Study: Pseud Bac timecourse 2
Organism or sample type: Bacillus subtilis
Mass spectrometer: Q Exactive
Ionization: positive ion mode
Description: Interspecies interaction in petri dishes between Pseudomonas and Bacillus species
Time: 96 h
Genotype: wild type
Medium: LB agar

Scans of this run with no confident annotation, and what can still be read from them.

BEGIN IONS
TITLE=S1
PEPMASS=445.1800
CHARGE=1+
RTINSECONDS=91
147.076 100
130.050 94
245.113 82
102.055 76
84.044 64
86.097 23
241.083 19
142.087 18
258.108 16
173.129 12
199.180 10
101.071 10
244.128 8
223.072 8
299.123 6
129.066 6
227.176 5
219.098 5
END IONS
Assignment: Small ions: 173.129 C8H17N2O2+, 147.076 C5H11N2O3+, 142.087 C7H12NO2+, 130.050 C5H8NO3+, 129.066 C5H9N2O2+, 102.055 C4H8NO2+, 101.071 C4H9N2O+, 86.097 C5H12N+, 84.044 C4H6NO+. Often a marker: 86.097 (leucine or isoleucine immonium), 84.044 (glutamate or glutamine fragment); isomers are possible. Ranked ion formulas (unconfirmed): C23H29N2O5S+ (score 0.08, explains 95%).

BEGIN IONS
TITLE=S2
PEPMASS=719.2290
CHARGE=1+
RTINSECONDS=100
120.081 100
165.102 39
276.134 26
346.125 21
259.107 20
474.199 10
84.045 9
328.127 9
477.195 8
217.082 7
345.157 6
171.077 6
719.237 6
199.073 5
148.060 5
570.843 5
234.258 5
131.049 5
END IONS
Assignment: [M+H]+ of C27H39N6O15P; a weak lead is NC(=O)CCC(NC(=O)C(N)Cc1ccccc1)C(=O)NC(COP(=O)(O)O)C(=O)NC(CCC(=O)O)C(=O)NC(CCC(=O)O)C(=O)O or something close to it. Likely class: Polypeptides. Estimated probability 0.52.
Annotated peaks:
- 719.237 = C27H40N6O15P+ precursor
- 328.127 = C10H23N3O7P+
- 276.134 = C14H18N3O3+
- 217.082 = C8H13N2O5+
- 171.077 = C7H11N2O3+
- 148.060 = C5H10NO4+
- 131.049 = C9H7O+
- 120.081 = C8H10N+
- 84.045 = C4H6NO+
Ranked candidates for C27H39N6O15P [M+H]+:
- 26% NC(=O)CCC(NC(=O)C(N)Cc1ccccc1)C(=O)NC(COP(=O)(O)O)C(=O)NC(CCC(=O)O)C(=O)NC(CCC(=O)O)C(=O)O
- 74% something else

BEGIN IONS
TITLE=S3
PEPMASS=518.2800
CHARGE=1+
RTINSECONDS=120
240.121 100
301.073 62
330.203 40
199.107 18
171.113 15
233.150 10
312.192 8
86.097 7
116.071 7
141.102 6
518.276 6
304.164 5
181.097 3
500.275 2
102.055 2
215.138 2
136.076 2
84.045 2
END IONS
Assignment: Small ions: 171.113 C8H15N2O2+, 141.102 C7H13N2O+, 116.071 C5H10NO2+, 86.097 C5H12N+.

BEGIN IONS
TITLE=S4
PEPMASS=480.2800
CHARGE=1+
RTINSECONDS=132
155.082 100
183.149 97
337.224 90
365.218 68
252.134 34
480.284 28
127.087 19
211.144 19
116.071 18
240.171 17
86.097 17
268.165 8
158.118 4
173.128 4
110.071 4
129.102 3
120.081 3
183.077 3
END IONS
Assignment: [M+H]+ of C23H37N5O6; a weak lead is CCC(C)C(NC(=O)C1CCCN1C(=O)CNC(=O)C1CCCN1)C(=O)N1CCCC1C(=O)O or something close to it. Estimated probability 0.57.
Annotated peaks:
- 480.284 = C23H38N5O6+ precursor
- 365.218 = C18H29N4O4+ (loss of C5H9NO2)
- 337.224 = C17H29N4O3+ (loss of C6H9NO3)
- 252.134 = C12H18N3O3+
- 240.171 = C12H22N3O2+
- 211.144 = C11H19N2O2+
- 183.149 = C10H19N2O+
- 158.118 = C8H16NO2+
- 155.082 = C7H11N2O2+
- 127.087 = C6H11N2O+
- 116.071 = C5H10NO2+
- 86.097 = C5H12N+
Ranked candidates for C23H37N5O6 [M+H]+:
- 57% CCC(C)C(NC(=O)C1CCCN1C(=O)CNC(=O)C1CCCN1)C(=O)N1CCCC1C(=O)O
- 3% CC(C)CC(NC(=O)C1CCCN1C(=O)CNC(=O)C1CCCN1)C(=O)N1CCCC1C(=O)O (in silico)
- 40% something else

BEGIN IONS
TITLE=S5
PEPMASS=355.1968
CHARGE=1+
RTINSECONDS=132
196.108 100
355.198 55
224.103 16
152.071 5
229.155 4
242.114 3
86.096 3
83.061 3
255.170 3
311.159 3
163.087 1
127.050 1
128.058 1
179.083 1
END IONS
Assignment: Small ions: 152.071 C8H10NO2+. Ranked ion formulas (unconfirmed): C16H27N4O5+ (score 0.11, explains 97%).

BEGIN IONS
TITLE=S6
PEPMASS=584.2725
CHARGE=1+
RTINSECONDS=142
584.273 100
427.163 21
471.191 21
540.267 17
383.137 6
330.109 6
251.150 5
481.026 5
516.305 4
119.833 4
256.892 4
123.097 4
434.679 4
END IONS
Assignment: Ion C24H43N5NaO8S+, likely [M+Na]+ of C24H43N5O8S; structure open. A better scan would help confirm this. Estimated probability 0.92.
Annotated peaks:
- 584.273 = C24H43N5NaO8S+ precursor
- 471.191 = C20H31N4O7S+ (loss of C4H12NNaO)
- 427.163 = C16H28N4NaO6S+ (loss of C8H15NO2)
- 251.150 = C12H19N4O2+

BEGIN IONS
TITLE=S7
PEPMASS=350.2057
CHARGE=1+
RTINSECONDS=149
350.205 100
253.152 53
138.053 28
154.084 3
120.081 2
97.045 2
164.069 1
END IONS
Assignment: Ion C16H29N3NaO4+, likely [M+Na]+ of C16H29N3O4; structure open. Estimated probability 0.99.
Annotated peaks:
- 350.205 = C16H29N3NaO4+ precursor
- 253.152 = C11H22N2NaO3+ (loss of C5H7NO)
- 154.084 = C6H13NNaO2+ (loss of C10H16N2O2)
- 138.053 = C5H9NNaO2+
Ranked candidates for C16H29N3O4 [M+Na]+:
- 22% Val-Leu-Pro, CC(C)CC(NC(=O)C(N)C(C)C)C(=O)N1CCCC1C(=O)O
- 14% Val-Ile-Pro, CCC(C)C(NC(=O)C(N)C(C)C)C(=O)N1CCCC1C(=O)O
- 64% something else

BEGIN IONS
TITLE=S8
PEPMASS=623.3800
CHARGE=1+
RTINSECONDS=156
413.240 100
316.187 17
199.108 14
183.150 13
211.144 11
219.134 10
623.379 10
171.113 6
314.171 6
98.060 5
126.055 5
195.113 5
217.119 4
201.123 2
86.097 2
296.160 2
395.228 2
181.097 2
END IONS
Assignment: Small ions: 171.113 C8H15N2O2+, 126.055 C6H8NO2+, 98.060 C5H8NO+. Ranked ion formulas (unconfirmed): C35H51N4O6+ (score 0.16, explains 95%).

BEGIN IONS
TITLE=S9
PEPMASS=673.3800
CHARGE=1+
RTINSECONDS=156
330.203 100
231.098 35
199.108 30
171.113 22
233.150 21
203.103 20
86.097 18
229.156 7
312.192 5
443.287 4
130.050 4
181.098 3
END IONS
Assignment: Small ions: 171.113 C8H15N2O2+, 86.097 C5H12N+. Often a marker: 86.097 (leucine or isoleucine immonium); isomers are possible.

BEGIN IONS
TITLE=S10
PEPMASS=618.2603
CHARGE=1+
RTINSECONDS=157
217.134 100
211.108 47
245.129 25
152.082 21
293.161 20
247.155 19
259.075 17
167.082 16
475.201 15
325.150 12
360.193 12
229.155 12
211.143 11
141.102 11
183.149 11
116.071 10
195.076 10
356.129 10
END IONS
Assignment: Ion C29H40N5O8S+, likely [M+H]+ of C29H39N5O8S; structure open. Likely class: Polypeptides. A better scan would help confirm this. Estimated probability 0.86.
Annotated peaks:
- 475.201 = C23H31N4O5S+ (loss of C6H9NO3)
- 360.193 = C19H26N3O4+
- 325.150 = C14H21N4O5+
- 293.161 = C14H21N4O3+
- 247.155 = C13H19N4O+
- 245.129 = C14H17N2O2+
- 229.155 = C11H21N2O3+
- 217.134 = C13H17N2O+
- 211.108 = C10H15N2O3+
- 195.076 = C9H11N2O3+
- 183.149 = C10H19N2O+
- 167.082 = C8H11N2O2+
- 152.082 = C7H10N3O+
- 141.102 = C7H13N2O+
- 116.071 = C5H10NO2+
Ranked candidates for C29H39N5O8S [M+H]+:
- 12% CS(=O)CCC(NC(=O)C1CCC(=O)N1)C(=O)N1CCCC1C(=O)NC(Cc1ccccc1)C(=O)N1CCCC1C(=O)O (in silico)
- 88% something else

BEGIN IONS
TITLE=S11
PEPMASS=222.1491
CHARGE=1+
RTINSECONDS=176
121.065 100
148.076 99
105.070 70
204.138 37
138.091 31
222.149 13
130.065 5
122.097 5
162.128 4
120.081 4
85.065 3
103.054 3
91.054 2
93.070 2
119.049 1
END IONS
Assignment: The ion is C13H20NO2+. Likely class: Phenols. A better scan would help confirm this. Estimated probability 0.97.
Annotated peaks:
- 222.149 = C13H20NO2+ precursor
- 204.138 = C13H18NO+ (loss of H2O)
- 162.128 = C11H16N+ (loss of C2H4O2)
- 148.076 = C9H10NO+ (loss of C4H10O)
- 138.091 = C8H12NO+ (loss of C5H8O)
- 122.097 = C8H12N+ (loss of C5H8O2)
- 121.065 = C8H9O+ (loss of C5H11NO)
- 105.070 = C8H9+ (loss of C5H11NO2)

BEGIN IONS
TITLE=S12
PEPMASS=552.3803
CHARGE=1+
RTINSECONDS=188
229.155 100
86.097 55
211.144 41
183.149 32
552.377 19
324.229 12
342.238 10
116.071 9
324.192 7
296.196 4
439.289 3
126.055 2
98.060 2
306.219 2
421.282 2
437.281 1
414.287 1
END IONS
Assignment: Small ions: 116.071 C5H10NO2+, 86.097 C5H12N+. Often a marker: 86.097 (leucine or isoleucine immonium); isomers are possible. Ranked ion formulas (unconfirmed): C33H50N3O4+ (score 0.19, explains 94%).

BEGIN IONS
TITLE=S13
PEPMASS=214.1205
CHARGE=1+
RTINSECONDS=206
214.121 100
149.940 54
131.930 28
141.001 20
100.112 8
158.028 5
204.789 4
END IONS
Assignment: The ion is C12H17NNaO+. Another ion of the same compound would help confirm this. Much of the strong signal is not assigned to this ion.

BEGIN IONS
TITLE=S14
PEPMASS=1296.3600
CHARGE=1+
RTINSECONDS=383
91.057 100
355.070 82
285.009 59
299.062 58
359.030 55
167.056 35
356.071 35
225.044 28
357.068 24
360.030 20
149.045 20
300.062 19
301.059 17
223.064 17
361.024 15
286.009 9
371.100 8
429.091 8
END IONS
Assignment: Reads as siloxane background ion. Estimated probability 0.95.
